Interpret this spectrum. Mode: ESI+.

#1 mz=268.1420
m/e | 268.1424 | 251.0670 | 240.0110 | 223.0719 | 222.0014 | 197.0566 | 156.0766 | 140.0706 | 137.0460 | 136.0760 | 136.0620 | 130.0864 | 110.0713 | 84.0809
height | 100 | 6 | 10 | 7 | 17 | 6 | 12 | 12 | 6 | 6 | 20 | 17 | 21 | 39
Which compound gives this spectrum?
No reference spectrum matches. No formula scored well. Small ions: 156.0766 C6H10N3O2+, 136.0760 C8H10NO+, 130.0864 C6H12NO2+, 110.0713 C5H8N3+, 84.0809 C5H10N+. Possible markers: 110.0713 (histidine immonium), 84.0809 (lysine or pipecolate immonium). Retention time: 0.3 min.

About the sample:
Source: Mus musculus
Mass spectrometer: Q Exactive
This injection: time: day -1; treatment: heat-killed Mycobacterium vaccae immunization (vs vehicle); material: feces; social defeat: SD; latitude and longitude as deposited: 40.10 N, 107.25 W; method: C18 reverse phase, positive mode, Q Exactive; strain: C57BL/6N; setting: chronic disruption of rhythms
Dataset: ONR Primary - Stool
